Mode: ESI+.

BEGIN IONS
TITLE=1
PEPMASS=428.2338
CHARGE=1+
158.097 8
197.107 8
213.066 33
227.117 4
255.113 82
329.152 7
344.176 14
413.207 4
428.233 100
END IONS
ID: Best ion formula, uncertain: C27H30N3O2+. Observed at 6.8 min.

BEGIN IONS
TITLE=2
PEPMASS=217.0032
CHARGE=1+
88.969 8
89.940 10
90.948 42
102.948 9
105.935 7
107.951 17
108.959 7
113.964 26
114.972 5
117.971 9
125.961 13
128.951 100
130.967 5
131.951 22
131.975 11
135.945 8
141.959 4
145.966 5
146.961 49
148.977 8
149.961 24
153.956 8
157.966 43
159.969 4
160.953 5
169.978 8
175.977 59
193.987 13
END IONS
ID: Likely inorganic or metal-containing ion. Confidence 0.80. Observed at 6.0 min.

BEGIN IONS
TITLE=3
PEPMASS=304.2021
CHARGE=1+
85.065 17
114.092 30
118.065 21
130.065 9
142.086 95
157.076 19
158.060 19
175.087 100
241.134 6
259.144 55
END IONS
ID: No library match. Formula candidates: C17H26N3O2+ (100% of fragment height). The first would be C17H25N3O2 as [M+H]+. Under C17H26N3O2+: fragment formulas: 259.144 C15H19N2O2+, 241.134 C15H17N2O+, 175.087 C10H11N2O+, 158.060 C10H8NO+, 157.076 C10H9N2+, 142.086 C7H12NO2+, 130.065 C9H8N+, 118.065 C8H8N+, 114.092 C6H12NO+, 85.065 C5H9O+. Neutral losses: C2H7N to 259.144. Observed at 5.3 min.

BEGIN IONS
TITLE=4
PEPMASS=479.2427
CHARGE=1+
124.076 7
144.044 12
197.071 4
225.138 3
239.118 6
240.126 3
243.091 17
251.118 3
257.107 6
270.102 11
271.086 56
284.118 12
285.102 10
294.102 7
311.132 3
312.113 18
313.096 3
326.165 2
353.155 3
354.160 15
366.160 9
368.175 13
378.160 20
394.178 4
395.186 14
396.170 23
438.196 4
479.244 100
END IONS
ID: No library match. Formula candidates: C21H39N2O8S+ (91% of fragment height). Observed at 6.5 min.

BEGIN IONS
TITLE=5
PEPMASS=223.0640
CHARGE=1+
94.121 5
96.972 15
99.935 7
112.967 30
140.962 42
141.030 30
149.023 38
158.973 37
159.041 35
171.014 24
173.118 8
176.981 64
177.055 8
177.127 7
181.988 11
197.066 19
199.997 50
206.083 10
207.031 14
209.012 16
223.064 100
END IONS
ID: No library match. No confident formula. Observed at 5.8 min.

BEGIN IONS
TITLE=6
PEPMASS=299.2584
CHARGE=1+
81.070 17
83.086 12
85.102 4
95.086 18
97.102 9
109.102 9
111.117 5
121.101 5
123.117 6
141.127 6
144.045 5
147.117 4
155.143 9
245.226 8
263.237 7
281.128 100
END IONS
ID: Likely formula C18H34O3 ([M+H]+, ion C18H35O3+). Observed at 6.7 min.

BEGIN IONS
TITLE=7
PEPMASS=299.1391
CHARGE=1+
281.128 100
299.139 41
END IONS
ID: Likely formula C17H18N2O3 ([M+H]+, ion C17H19N2O3+). Observed at 6.6 min.

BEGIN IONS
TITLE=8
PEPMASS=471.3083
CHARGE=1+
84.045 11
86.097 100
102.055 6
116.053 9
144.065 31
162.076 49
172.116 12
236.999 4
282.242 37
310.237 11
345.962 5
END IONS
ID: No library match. No confident formula. Observed at 6.5 min.

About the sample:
Organism or sample type: Pseudomonas sp.
Instrument: Q-Exactive
Study design: Non-targeted MS/MS screening of three Pseudomonas isolates from agricultural soils that produce surfactant molecules. Cultures of each strain were analysed, apparently at different conditions or extraction types, alongside blanks and a QC.
Strain: SBMP6
Project: Non-targted MS/MS Natural Product Screening of Pseudomonas strains
